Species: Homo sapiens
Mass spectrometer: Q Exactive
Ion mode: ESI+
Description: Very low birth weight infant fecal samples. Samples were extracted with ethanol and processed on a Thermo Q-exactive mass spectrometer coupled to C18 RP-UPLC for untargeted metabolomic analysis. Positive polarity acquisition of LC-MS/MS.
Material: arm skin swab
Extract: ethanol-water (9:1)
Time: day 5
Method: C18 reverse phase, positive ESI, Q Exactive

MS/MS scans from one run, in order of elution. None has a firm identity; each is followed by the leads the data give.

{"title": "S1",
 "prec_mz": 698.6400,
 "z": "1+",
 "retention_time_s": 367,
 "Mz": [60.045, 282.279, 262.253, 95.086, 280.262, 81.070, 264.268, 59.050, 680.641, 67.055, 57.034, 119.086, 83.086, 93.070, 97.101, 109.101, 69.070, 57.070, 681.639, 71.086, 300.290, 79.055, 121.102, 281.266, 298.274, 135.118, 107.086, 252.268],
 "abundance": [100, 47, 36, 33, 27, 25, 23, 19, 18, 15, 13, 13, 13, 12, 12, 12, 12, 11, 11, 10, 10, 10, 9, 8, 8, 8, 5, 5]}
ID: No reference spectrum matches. Formula candidates: C46H84NO3+ (score 0.41, explains 95%). By mass alone: 135.118 C10H15+, 121.102 C9H13+, 119.086 C9H11+, 109.101 C8H13+, 107.086 C8H11+, 97.101 C7H13+, 95.086 C7H11+, 93.070 C7H9+, 83.086 C6H11+, 81.070 C6H9+, 79.055 C6H7+, 71.086 C5H11+, 69.070 C5H9+, 67.055 C5H7+, 60.045 C2H6NO+, 59.050 C3H7O+, 57.070 C4H9+, 57.034 C3H5O+.

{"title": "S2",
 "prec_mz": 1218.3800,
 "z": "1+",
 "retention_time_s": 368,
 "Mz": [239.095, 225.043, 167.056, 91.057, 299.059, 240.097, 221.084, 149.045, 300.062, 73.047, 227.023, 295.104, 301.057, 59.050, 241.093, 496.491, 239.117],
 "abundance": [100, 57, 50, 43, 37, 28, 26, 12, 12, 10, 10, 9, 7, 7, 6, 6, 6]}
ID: Reads as siloxane background ion. (p = 0.95)

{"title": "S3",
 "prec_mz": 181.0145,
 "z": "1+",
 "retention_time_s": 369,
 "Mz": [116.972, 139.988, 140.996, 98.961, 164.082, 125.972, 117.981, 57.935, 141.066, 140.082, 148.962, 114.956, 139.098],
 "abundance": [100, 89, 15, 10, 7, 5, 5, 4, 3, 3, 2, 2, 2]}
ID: Reads as inorganic or metal-containing ion. (p = 0.80)

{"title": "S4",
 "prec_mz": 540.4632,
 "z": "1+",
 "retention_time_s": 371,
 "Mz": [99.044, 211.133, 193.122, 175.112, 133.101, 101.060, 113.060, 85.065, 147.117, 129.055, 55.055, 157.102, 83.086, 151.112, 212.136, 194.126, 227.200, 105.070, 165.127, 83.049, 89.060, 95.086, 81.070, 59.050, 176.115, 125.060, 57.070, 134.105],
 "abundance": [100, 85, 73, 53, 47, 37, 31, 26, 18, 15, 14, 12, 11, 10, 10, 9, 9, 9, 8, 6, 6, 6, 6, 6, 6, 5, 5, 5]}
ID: Tentative composition C32H62NO5+. (p = 0.58).
Peaks:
- 55.055 C4H7+
- 57.070 C4H9+
- 59.050 C3H7O+
- 81.070 C6H9+
- 83.049 C5H7O+
- 83.086 C6H11+
- 85.065 C5H9O+
- 95.086 C7H11+
- 99.044 C5H7O2+
- 101.060 C5H9O2+
- 105.070 C8H9+
- 113.060 C6H9O2+
- 125.060 C7H9O2+
- 129.055 C6H9O3+
- 133.101 C10H13+
- 147.117 C11H15+
- 151.112 C10H15O+
- 157.102 C12H13+
- 165.127 C11H17O+
- 175.112 C12H15O+
- 193.122 C12H17O2+
- 211.133 C12H19O3+
- 227.200 C14H27O2+

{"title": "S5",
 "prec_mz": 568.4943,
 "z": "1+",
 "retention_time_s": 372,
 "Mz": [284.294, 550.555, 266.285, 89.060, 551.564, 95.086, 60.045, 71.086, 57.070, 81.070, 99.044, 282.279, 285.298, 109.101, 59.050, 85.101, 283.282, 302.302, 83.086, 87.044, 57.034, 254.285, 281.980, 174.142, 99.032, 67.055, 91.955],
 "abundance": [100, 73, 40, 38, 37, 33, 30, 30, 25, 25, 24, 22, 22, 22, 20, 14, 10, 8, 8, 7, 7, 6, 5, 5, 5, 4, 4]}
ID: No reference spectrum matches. No confident formula. By mass alone: 109.101 C8H13+, 95.086 C7H11+, 89.060 C4H9O2+, 87.044 C4H7O2+, 85.101 C6H13+, 83.086 C6H11+, 81.070 C6H9+, 71.086 C5H11+, 60.045 C2H6NO+, 59.050 C3H7O+, 57.070 C4H9+, 57.034 C3H5O+. Often a marker: 89.060 (polyethylene glycol unit); isomers are possible.

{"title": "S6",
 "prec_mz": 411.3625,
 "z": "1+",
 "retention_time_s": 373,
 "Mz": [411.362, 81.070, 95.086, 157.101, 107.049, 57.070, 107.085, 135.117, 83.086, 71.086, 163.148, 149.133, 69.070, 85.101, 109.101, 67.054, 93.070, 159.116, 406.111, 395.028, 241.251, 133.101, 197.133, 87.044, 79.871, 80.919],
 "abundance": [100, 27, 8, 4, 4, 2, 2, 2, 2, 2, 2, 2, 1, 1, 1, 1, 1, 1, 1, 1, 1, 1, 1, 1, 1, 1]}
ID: Likely formula C29H46O ([M+H]+, ion C29H47O+). (p = 0.79).
Peaks:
- 57.070 C4H9+
- 67.054 C5H7+
- 69.070 C5H9+
- 71.086 C5H11+
- 81.070 C6H9+
- 83.086 C6H11+
- 85.101 C6H13+
- 93.070 C7H9+
- 95.086 C7H11+
- 107.049 C7H7O+
- 107.085 C8H11+
- 109.101 C8H13+
- 135.117 C10H15+
- 149.133 C11H17+
- 157.101 C12H13+
- 163.148 C12H19+
- 411.362 C29H47O+ (precursor)
Ranked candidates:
- Stigmasta-3,5-dien-7-one, CCC(CCC(C)C1CCC2C3C(=O)C=C4C=CCCC4(C)C3CCC12C)C(C)C as [M+H]+, p=0.32
- CCC(CCC(C)C1CCC2C3C(=O)C=C4CC(O)CCC4(C)C3CCC12C)C(C)C as [M+H-H2O]+, p=0.06
- Stigmasta-4,6-dien-3-one, CCC(CCC(C)C1CCC2C3C=CC4=CC(=O)CCC4(C)C3CCC12C)C(C)C as [M+H]+, p=0.04
- something else, p=0.58

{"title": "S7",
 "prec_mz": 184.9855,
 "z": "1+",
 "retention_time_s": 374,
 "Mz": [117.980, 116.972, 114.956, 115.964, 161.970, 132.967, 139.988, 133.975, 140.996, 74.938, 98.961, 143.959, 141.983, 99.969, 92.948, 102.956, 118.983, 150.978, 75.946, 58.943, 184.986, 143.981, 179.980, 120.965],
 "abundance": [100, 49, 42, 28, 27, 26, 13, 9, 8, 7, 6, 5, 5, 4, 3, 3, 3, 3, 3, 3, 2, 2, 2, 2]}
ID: Reads as inorganic or metal-containing ion. (p = 0.80)

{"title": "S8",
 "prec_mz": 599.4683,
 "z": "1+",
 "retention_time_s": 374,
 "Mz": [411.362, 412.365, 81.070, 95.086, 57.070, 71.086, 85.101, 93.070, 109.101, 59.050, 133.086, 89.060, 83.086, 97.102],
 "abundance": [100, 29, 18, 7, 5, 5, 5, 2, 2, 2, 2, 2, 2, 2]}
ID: Likely formula C38H62O5 ([M+H]+, ion C38H63O5+). Class: Steroids and steroid derivatives. (p = 0.78).
Peaks:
- 57.070 C4H9+
- 71.086 C5H11+
- 81.070 C6H9+
- 85.101 C6H13+
- 95.086 C7H11+
- 411.362 C29H47O+
Ranked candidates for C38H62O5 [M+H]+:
- CCC(CCC(C)C1CCC2C3C(=O)C=C4CC(OC(=O)CCCCCCCC(=O)O)CCC4(C)C3CCC12C)C(C)C (in silico), p=0.13
- CCCCCCCCCCCCC=CC12C(=O)OC3(C)OC4(C)OC(=O)C(=CC1CCCCCCCCCCCC)C4C32, p=0.06
- something else, p=0.81

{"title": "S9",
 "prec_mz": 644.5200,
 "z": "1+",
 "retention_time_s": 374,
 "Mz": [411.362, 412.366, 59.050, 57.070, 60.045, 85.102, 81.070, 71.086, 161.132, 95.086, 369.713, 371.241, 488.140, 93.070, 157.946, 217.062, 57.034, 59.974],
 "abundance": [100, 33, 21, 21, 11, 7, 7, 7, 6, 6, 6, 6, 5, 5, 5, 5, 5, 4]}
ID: Tentative composition C38H71NNaO5+. This ion alone may not settle the call. (p = 0.54).
Peaks:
- 57.034 C3H5O+
- 57.070 C4H9+
- 59.050 C3H7O+
- 60.045 C2H6NO+
- 71.086 C5H11+
- 81.070 C6H9+
- 85.102 C6H13+
- 93.070 C7H9+
- 95.086 C7H11+
- 161.132 C12H17+
- 411.362 C27H48NaO+

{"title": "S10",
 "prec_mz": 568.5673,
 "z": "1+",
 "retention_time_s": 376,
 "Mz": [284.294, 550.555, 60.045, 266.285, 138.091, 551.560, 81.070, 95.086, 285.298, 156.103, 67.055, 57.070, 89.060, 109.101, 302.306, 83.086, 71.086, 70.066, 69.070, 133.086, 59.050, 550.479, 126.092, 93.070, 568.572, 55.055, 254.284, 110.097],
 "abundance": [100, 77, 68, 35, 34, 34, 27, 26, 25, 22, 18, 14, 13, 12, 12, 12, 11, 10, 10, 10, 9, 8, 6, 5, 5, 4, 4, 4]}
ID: Probably Cer 36:0;O2, C36H73NO3, as [M+H]+. (p = 0.79).
Peaks:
- 55.055 C4H7+
- 57.070 C4H9+
- 59.050 C3H7O+
- 60.045 C2H6NO+
- 67.055 C5H7+
- 69.070 C5H9+
- 70.066 C4H8N+
- 71.086 C5H11+
- 81.070 C6H9+
- 83.086 C6H11+
- 93.070 C7H9+
- 95.086 C7H11+
- 109.101 C8H13+
- 110.097 C7H12N+
- 126.092 C7H12NO+
- 138.091 C8H12NO+
- 156.103 C8H14NO2+
- 254.284 C17H36N+
- 266.285 C18H36N+
- 284.294 C18H38NO+
- 302.306 C18H40NO2+
- 550.555 C36H72NO2+
- 568.572 C36H74NO3+ (precursor)

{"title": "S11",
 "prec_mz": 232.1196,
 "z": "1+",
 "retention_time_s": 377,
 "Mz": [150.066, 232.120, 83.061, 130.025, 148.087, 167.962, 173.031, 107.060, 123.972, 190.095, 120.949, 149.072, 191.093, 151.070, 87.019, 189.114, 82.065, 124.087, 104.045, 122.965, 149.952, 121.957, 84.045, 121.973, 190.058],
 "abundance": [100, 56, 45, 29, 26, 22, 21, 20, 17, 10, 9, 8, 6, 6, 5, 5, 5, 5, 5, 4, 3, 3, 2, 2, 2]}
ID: Likely formula C11H13N5O ([M+H]+, ion C11H14N5O+). (p = 0.84).
Peaks:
- 82.065 C5H8N+
- 83.061 C4H7N2+
- 107.060 C6H7N2+
- 124.087 C6H10N3+
- 148.087 C8H10N3+
- 149.072 C8H9N2O+
- 150.066 C7H8N3O+
- 189.114 C10H13N4+
- 191.093 C9H11N4O+
- 232.120 C11H14N5O+ (precursor)

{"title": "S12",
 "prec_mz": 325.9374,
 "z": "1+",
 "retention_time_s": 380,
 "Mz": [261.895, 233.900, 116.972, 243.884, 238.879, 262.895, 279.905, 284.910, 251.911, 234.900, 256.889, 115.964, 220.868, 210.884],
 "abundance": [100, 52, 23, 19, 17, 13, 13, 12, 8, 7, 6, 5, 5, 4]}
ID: Reads as inorganic or metal-containing ion. (p = 0.80)

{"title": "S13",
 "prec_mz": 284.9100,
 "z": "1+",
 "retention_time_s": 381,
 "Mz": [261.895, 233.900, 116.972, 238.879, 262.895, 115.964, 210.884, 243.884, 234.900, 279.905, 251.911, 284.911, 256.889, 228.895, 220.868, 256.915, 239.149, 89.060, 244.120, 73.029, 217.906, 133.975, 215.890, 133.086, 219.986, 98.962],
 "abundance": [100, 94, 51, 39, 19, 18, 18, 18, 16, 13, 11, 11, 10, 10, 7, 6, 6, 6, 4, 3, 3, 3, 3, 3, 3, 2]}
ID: Reads as inorganic or metal-containing ion. (p = 0.80)

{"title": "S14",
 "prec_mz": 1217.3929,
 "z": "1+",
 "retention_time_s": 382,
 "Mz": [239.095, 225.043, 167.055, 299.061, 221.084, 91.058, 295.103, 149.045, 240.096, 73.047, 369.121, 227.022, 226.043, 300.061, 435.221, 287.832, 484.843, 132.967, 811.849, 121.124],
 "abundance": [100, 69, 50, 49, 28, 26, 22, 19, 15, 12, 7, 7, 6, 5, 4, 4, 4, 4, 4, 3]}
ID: Reads as siloxane background ion. (p = 0.95)

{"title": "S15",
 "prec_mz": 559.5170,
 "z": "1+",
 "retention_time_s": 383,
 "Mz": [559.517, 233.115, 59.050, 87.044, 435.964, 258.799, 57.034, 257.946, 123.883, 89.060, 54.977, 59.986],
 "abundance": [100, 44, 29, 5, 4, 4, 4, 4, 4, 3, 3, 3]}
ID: Tentative composition C36H67N2O2+. This scan alone may not settle the call.
